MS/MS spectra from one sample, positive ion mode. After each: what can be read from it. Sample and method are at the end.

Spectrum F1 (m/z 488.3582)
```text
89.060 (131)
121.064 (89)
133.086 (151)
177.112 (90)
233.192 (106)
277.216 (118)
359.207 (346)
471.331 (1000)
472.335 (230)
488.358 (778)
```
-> Likely CC(C)(C)CC(C)(C)c1ccc(OCCOCCOCCOCCOCCOCCO)cc1 (C26H46O7, [M+NH4]+). Class: Benzene and substituted derivatives. Confidence 0.76. It comes off at 14.3 min.
Peak assignments: 488.358 C26H50NO7+ (precursor); 471.331 C26H47O7+ loss of NH3; 359.207 C18H31O7+ from *c1ccc(OCCOCCOCCOCCOCCOCCO)cc1; 121.064 C8H9O+
Structure candidates for C26H46O7 [M+NH4]+, most likely first: CC(C)(C)CC(C)(C)c1ccc(OCCOCCOCCOCCOCCOCCO)cc1: 76%; none of these: 24%

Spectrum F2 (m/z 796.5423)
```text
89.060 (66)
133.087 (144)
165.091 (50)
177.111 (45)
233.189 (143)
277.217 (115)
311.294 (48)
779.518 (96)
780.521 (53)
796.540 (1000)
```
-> Ion formula probably C40H78NO14+. Confidence 0.74. It comes off at 14.3 min.
Peak assignments: 796.540 C40H78NO14+ (precursor); 779.518 C40H75O14+ loss of NH3; 311.294 C20H39O2+; 277.217 C18H29O2+; 177.111 C8H17O4+; 165.091 C10H13O2+; 89.060 C4H9O2+

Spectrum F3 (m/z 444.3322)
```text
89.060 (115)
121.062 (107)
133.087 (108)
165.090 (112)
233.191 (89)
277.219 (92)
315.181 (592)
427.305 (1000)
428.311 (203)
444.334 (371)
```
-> Likely CC(C)(C)CC(C)(C)c1ccc(OCCOCCOCCOCCOCCO)cc1 (C24H42O6, [M+NH4]+). Class: Benzene and substituted derivatives. Confidence 0.75. It comes off at 14.3 min.
Peak assignments: 444.334 C24H46NO6+ (precursor); 427.305 C24H43O6+ loss of NH3; 315.181 C16H27O6+ from *c1ccc(OCCOCCOCCOCCOCCO)cc1; 165.090 C10H13O2+
Structure candidates for C24H42O6 [M+NH4]+, most likely first: CC(C)(C)CC(C)(C)c1ccc(OCCOCCOCCOCCOCCO)cc1: 75%; CCCCCC(C)(C)c1ccc(OCCOCCOCCOCCOCCO)cc1: 5%; none of these: 20%

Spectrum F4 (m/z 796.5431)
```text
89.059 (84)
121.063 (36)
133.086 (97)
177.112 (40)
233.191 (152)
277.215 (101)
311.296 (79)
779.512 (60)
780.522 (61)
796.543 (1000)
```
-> [M+NH4]+ of C40H74O14; a weak lead is Triton X-100.13, CC(C)(C)CC(C)(C)c1ccc(OCCOCCOCCOCCOCCOCCOCCOCCOCCOCCOCCOCCOCCO)cc1 or something close to it. Confidence 0.52. It comes off at 14.3 min.
Peak assignments: 796.543 C40H78NO14+ (precursor); 779.512 C40H75O14+ loss of NH3; 277.215 C18H29O2+; 177.112 C8H17O4+; 121.063 C8H9O+; 89.059 C4H9O2+
Structure candidates for C40H74O14 [M+NH4]+, most likely first: Triton X-100.13, CC(C)(C)CC(C)(C)c1ccc(OCCOCCOCCOCCOCCOCCOCCOCCOCCOCCOCCOCCOCCO)cc1: 49%; CCCCCCCCc1ccc(OCCOCCOCCOCCOCCOCCOCCOCCOCCOCCOCCOCCOCCO)cc1: 11%; none of these: 40%

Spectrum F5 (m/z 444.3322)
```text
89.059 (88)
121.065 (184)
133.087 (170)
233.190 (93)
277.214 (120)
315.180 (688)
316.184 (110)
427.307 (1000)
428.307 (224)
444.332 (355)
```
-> Likely CC(C)(C)CC(C)(C)c1ccc(OCCOCCOCCOCCOCCO)cc1 (C24H42O6, [M+NH4]+). Confidence 0.75. It comes off at 14.3 min.
Peak assignments: 444.332 C24H46NO6+ (precursor); 427.307 C24H43O6+ loss of NH3; 315.180 C16H27O6+ from *c1ccc(OCCOCCOCCOCCOCCO)cc1; 121.065 C8H9O+
Structure candidates for C24H42O6 [M+NH4]+, most likely first: CC(C)(C)CC(C)(C)c1ccc(OCCOCCOCCOCCOCCO)cc1: 75%; CCCCCC(C)(C)c1ccc(OCCOCCOCCOCCOCCO)cc1: 5%; none of these: 20%

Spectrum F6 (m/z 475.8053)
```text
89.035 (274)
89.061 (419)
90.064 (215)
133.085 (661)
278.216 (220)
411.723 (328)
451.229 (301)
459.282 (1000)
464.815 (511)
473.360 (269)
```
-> Fragments with one fitting formula: 89.061 C4H9O2+. Formula: undetermined. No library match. It comes off at 14.3 min.

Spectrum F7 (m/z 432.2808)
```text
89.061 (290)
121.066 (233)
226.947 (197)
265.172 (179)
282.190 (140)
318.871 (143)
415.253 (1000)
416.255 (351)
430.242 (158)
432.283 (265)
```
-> Ion formula probably C18H42NO10+. This spectrum alone may not be enough to confirm it. It comes off at 14.3 min.

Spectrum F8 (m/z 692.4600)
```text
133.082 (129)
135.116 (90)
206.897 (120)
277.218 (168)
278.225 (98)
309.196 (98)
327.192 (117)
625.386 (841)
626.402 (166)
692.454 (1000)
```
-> Ion formula probably C35H66NO12+. This spectrum alone may not be enough to confirm it. It comes off at 14.4 min.

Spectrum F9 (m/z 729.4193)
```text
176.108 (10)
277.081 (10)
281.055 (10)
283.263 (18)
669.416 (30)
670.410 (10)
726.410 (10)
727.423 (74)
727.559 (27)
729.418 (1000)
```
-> The ion is C36H66KO12+. This ion alone may not settle the call. It comes off at 14.4 min.

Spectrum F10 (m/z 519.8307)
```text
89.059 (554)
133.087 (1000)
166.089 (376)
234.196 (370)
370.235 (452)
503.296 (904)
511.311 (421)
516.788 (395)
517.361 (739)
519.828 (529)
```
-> Fragments with one fitting formula: 89.059 C4H9O2+. Formula: undetermined. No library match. It comes off at 14.4 min.

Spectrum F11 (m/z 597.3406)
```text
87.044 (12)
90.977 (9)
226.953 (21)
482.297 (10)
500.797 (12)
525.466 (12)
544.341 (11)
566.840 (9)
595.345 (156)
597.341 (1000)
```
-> The ion is C30H54KO9+. This ion alone may not settle the call. It comes off at 14.4 min.

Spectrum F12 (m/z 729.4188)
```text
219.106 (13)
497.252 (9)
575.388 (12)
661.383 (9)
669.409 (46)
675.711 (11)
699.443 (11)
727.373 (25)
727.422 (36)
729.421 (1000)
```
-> The ion is C36H66KO12+. This ion alone may not settle the call. It comes off at 14.4 min.

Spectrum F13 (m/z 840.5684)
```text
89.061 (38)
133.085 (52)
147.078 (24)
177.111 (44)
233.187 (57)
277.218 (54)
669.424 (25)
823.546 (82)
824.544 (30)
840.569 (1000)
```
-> The ion is C42H82NO15+. This scan alone may not settle the call. Confidence 0.92. It comes off at 14.4 min.
Peak assignments: 840.569 C42H82NO15+ (precursor); 823.546 C42H79O15+ loss of NH3; 177.111 C8H17O4+; 147.078 C10H11O+; 89.061 C4H9O2+

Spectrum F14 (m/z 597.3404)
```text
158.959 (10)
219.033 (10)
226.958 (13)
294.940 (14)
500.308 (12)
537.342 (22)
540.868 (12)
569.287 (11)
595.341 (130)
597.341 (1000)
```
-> The ion is C30H54KO9+. This ion alone may not settle the call. It comes off at 14.4 min.

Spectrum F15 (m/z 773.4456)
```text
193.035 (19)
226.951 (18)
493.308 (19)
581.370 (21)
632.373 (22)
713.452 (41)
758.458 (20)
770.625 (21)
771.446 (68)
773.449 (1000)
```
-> Ion formula probably C41H66NaO12+. This scan alone may not settle the call. It comes off at 14.4 min.

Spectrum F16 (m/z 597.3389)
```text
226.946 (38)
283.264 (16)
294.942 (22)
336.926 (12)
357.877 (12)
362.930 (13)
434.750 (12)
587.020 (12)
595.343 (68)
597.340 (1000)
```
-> The ion is C30H54KO9+. This ion alone may not settle the call. It comes off at 14.4 min.

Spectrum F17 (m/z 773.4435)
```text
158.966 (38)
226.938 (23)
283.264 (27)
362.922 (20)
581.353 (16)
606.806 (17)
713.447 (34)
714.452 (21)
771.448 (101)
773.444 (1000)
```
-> Ion formula probably C41H66NaO12+. This scan alone may not settle the call. It comes off at 14.4 min.

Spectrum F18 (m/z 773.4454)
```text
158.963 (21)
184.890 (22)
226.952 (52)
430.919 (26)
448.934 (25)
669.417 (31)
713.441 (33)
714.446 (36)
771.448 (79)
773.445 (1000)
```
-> Ion formula probably C41H66NaO12+. This scan alone may not settle the call. It comes off at 14.5 min.

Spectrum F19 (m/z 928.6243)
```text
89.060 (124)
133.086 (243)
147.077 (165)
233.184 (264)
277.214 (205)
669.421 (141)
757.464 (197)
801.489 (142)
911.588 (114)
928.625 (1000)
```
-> Fragments with one fitting formula: 89.060 C4H9O2+. Formula: undetermined. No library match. It comes off at 14.5 min.

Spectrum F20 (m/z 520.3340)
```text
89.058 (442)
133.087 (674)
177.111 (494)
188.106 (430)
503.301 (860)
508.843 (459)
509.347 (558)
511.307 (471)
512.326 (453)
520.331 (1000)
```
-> Ion formula probably C22H50NO12+. Confidence 0.75. It comes off at 14.5 min.
Peak assignments: 520.331 C22H50NO12+ (precursor); 503.301 C22H47O12+ loss of NH3; 188.106 C12H14NO+; 177.111 C8H17O4+; 89.058 C4H9O2+

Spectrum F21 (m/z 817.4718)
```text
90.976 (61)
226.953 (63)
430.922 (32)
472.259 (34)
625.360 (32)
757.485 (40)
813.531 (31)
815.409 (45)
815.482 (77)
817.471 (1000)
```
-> Ion formula probably C40H74KO14+. This ion alone may not settle the call. It comes off at 14.5 min.

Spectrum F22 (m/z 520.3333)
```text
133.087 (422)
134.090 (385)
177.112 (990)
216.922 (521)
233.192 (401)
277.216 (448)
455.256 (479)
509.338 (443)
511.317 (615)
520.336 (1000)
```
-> Ion formula probably C22H50NO12+. This scan alone may not settle the call. Much of the strong signal is not assigned to this ion. It comes off at 14.5 min.

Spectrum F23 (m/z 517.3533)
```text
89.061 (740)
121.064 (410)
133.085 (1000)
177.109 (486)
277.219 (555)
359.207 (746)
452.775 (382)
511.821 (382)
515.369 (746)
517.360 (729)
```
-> Ion formula probably C28H51O8+. The selected precursor is its M+2 isotope peak. It comes off at 14.5 min.

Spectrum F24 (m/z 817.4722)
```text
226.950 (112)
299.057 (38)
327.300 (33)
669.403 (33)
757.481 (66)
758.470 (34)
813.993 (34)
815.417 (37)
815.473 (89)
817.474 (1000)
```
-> The ion is C40H74KO14+. This ion alone may not settle the call. It comes off at 14.5 min.

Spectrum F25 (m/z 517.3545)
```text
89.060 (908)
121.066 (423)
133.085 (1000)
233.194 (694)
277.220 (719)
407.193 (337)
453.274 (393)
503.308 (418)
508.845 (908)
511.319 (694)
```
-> Ion formula probably C28H51O8+. The selected precursor is its M+2 isotope peak. It comes off at 14.6 min.

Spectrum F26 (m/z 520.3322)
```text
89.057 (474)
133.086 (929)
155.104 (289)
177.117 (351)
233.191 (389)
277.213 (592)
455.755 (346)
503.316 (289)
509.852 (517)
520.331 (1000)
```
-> Ion formula probably C22H50NO12+. It comes off at 14.6 min.

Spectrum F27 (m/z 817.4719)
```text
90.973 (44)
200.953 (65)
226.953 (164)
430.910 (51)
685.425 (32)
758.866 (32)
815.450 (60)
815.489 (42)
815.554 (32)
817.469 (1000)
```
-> The ion is C40H74KO14+. This ion alone may not settle the call. It comes off at 14.6 min.

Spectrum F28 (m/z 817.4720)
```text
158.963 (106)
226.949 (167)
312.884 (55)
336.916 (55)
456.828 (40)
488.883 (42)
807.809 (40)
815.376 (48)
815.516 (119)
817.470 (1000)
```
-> The ion is C40H74KO14+. This ion alone may not settle the call. It comes off at 14.6 min.

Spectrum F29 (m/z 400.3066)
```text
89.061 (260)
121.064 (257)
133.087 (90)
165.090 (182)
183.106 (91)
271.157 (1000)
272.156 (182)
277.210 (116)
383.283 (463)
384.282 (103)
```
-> The ion is C22H42NO5+. This scan alone may not settle the call. It comes off at 14.6 min.

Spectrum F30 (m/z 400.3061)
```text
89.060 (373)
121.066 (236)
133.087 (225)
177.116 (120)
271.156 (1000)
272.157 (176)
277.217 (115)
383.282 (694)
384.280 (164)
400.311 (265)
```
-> The ion is C22H42NO5+. This scan alone may not settle the call. It comes off at 14.6 min.

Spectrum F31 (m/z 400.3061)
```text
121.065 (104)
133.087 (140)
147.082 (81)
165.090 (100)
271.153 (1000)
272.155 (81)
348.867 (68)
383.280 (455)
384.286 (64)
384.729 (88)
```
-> [M+NH4]+ of C22H38O5; best candidate, uncertain: Triton X-45(n=4), CC(C)(C)CC(C)(C)c1ccc(OCCOCCOCCOCCO)cc1. Class: Benzene and substituted derivatives. Confidence 0.63. It comes off at 14.7 min.
Peak assignments: 383.280 C22H39O5+ loss of NH3; 271.153 C14H23O5+; 165.090 C10H13O2+; 121.065 C8H9O+
Structure candidates for C22H38O5 [M+NH4]+, most likely first: Triton X-45(n=4), CC(C)(C)CC(C)(C)c1ccc(OCCOCCOCCOCCO)cc1: 63%; CCCCCC(C)(C)c1ccc(OCCOCCOCCOCCO)cc1: 3%; none of these: 34%

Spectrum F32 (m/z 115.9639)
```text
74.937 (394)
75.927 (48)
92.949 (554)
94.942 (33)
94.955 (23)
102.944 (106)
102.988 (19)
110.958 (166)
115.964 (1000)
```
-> Reads as inorganic or metal-containing ion. Confidence 0.80. It comes off at 14.7 min.

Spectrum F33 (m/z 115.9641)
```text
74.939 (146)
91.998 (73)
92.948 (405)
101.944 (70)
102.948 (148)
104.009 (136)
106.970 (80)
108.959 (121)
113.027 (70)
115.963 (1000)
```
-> Reads as inorganic or metal-containing ion. This scan alone may not settle the call. Confidence 0.75. It comes off at 14.7 min.

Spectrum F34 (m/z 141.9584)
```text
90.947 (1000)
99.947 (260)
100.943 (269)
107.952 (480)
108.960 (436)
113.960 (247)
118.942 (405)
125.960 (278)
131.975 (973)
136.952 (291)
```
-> Reads as inorganic or metal-containing ion. This scan alone may not settle the call. Confidence 0.78. It comes off at 14.7 min.

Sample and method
Organism or sample type: Citrus sinensis
Instrument: maXis 4G
Study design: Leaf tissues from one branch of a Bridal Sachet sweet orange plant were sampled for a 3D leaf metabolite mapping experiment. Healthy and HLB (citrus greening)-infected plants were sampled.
Sample: material: leaf; extract: ethanol (100%)
Title: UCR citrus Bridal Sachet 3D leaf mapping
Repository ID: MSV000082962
